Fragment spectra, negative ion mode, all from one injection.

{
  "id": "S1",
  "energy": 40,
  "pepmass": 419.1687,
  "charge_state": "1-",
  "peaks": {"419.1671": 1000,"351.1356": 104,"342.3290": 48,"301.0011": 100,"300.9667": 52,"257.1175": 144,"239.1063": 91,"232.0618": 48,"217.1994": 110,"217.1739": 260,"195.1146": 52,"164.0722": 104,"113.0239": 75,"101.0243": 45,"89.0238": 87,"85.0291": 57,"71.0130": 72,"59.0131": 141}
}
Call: No confident formula. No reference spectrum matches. Retention 5.0 min.

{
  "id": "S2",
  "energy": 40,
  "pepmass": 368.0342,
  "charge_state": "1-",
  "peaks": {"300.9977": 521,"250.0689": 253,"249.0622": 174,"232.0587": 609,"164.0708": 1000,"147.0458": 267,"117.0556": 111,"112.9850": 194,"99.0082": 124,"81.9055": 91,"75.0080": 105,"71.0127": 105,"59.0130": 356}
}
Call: No confident formula. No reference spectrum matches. The spectrum may be mixed. Retention 5.0 min.

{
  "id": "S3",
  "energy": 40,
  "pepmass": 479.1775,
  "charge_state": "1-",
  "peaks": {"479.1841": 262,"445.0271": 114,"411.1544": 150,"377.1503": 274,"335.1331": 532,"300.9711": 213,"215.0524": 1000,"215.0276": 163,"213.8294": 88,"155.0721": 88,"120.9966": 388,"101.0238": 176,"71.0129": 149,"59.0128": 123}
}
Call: Tentative composition C20H31O13-. This scan alone may not settle the call. Much of the strong signal is not assigned to this ion. Retention 5.0 min.

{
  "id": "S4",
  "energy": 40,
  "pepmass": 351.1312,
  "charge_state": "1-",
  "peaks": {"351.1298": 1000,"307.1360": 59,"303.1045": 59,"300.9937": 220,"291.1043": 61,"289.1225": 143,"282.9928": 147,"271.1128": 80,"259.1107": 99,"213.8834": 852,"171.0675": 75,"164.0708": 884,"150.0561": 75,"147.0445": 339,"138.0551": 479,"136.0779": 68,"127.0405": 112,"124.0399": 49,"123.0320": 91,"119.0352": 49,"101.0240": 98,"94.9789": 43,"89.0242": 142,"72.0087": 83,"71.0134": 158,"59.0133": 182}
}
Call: No confident formula. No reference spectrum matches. The spectrum may be mixed. Retention 5.0 min.

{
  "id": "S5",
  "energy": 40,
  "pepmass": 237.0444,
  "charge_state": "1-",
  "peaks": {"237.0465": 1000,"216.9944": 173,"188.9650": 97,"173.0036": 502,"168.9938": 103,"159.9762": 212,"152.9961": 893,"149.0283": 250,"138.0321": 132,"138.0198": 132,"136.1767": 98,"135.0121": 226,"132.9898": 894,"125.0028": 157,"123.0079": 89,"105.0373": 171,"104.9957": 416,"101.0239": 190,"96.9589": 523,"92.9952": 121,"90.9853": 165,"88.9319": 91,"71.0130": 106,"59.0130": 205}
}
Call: No confident formula. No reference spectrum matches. The spectrum may be mixed. Retention 5.0 min.

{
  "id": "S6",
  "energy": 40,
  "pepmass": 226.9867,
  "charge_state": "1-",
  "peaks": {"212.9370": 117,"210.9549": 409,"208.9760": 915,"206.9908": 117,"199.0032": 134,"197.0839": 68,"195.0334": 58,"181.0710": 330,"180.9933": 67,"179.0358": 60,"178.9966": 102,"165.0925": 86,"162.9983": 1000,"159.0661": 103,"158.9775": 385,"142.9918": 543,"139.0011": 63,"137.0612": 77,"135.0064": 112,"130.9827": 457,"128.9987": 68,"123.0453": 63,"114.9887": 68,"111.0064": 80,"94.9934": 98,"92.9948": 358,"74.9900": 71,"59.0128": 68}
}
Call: No confident formula. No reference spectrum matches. The spectrum may be mixed. Retention 5.0 min.

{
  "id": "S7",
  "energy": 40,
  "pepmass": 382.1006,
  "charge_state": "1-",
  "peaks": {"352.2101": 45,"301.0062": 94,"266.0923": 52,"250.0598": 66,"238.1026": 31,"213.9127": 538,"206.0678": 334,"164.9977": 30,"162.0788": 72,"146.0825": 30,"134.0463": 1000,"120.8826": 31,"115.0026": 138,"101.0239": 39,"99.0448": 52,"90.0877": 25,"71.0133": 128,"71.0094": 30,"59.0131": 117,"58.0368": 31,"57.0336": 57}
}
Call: Neutral losses: C6H8O6 to 206.0678. No confident formula. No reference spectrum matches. The spectrum may be mixed. Retention 5.0 min.

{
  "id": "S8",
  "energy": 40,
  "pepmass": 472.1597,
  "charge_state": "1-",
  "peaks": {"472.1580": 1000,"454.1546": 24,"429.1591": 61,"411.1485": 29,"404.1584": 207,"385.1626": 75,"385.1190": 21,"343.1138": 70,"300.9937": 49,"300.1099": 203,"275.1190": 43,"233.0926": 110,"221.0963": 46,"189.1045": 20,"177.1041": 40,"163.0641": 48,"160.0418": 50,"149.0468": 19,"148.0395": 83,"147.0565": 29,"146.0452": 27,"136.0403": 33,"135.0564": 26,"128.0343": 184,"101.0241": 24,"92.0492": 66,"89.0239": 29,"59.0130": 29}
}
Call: Neutral losses: C5H7NO3 to 343.1138. No confident formula. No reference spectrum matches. Retention 5.0 min.

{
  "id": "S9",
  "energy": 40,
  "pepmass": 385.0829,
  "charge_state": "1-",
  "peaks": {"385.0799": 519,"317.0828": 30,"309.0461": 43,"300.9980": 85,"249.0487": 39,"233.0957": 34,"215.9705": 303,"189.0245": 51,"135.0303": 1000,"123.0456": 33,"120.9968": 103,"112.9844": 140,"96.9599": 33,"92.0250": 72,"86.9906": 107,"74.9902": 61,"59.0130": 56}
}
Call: Formula candidates: C14H17N4O7S- (score 0.20, explains 79%). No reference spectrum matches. The spectrum may be mixed. Retention 5.0 min.

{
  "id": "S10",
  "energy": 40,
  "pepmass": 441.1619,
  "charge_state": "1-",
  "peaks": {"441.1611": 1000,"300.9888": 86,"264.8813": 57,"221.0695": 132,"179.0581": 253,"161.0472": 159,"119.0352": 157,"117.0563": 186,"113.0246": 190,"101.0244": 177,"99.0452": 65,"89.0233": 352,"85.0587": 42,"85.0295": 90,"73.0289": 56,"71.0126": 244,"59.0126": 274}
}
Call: Neutral losses: C12H20O10 to 117.0563. No confident formula. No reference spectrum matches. Retention 5.0 min.

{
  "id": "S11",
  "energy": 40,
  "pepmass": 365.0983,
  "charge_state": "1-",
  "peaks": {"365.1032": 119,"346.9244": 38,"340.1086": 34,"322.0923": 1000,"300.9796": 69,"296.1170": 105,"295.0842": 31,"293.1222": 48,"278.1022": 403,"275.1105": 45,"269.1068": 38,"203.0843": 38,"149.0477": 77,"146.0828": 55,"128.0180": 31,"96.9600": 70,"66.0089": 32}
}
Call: Composition C15H14N6NaO4-; not identified further. This ion alone may not settle the call. Retention 5.0 min.

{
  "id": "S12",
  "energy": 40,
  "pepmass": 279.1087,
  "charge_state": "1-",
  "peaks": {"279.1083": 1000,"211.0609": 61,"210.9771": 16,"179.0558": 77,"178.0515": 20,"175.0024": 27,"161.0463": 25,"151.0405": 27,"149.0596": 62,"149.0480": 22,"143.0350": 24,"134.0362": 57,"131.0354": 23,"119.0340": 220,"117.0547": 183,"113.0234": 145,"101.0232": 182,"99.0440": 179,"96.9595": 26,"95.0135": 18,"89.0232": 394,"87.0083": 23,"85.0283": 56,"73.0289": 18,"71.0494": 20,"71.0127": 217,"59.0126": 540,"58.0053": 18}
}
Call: Neutral losses: C6H10O5 to 117.0547, C6H12O6 to 99.0440. No confident formula. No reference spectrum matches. Retention 5.0 min.

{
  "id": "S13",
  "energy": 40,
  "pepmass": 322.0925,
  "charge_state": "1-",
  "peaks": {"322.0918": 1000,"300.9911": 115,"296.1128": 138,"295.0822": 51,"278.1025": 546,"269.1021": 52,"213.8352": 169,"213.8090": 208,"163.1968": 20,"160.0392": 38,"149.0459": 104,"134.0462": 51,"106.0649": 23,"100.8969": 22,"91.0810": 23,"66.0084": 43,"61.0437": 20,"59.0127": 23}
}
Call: No confident formula. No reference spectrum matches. Retention 5.0 min.

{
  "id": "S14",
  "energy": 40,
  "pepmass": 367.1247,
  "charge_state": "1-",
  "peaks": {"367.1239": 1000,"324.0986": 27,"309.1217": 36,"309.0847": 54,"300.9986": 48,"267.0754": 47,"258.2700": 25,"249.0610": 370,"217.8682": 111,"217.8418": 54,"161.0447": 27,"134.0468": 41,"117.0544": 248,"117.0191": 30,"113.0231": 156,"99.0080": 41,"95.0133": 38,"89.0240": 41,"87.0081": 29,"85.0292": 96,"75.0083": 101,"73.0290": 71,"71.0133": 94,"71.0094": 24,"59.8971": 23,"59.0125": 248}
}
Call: Composition C14H23O11-; not identified further. Estimated probability 0.99. Retention 5.0 min.

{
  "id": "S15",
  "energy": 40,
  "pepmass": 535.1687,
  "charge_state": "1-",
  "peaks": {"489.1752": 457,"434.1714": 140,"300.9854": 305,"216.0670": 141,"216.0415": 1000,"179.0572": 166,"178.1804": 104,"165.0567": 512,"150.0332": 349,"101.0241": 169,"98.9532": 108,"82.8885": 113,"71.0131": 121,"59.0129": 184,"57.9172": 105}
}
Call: Composition C22H31O15-; not identified further. This scan alone may not settle the call. Retention 5.0 min.

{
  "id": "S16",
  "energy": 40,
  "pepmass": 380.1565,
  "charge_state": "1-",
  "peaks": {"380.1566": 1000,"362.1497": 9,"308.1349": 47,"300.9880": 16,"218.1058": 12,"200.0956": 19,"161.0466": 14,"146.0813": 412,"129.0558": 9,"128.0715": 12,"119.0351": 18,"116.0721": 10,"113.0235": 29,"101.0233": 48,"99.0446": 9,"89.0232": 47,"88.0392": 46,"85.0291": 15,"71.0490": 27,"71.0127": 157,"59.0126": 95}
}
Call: No confident formula. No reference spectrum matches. Retention 5.0 min.

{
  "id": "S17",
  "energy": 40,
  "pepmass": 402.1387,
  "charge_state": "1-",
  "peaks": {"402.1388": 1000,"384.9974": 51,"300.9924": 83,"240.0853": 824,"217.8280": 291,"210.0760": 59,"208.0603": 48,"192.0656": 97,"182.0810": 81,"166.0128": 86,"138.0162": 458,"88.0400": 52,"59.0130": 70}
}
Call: No confident formula. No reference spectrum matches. Retention 5.0 min.

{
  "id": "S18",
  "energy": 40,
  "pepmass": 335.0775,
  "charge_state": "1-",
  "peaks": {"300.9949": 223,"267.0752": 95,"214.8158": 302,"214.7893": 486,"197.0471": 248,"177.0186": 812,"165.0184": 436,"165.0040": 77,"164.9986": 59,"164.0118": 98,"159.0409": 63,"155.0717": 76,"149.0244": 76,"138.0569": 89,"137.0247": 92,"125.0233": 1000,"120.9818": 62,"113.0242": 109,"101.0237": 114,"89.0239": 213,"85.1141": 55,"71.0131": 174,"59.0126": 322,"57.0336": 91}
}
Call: No confident formula. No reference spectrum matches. The spectrum may be mixed. Retention 5.0 min.

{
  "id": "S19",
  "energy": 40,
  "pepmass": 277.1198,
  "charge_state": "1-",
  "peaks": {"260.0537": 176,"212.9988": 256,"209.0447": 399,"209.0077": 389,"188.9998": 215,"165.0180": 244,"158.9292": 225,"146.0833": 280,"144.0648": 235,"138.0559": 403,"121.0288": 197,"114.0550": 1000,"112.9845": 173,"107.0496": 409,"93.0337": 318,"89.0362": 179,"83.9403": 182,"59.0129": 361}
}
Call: No confident formula. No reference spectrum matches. The spectrum may be mixed. Retention 5.0 min.

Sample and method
Organism or sample type: Triticum aestivum
Mass spectrometer: Thermo Q Exactive HF-X Orbitrap
Strain: Zhengmai 7698
Extract: 80% methanol
Method: negative polarity, C18
Material: grain
Run details: cultivar: ZM7698; sample source: wheat grains
Study: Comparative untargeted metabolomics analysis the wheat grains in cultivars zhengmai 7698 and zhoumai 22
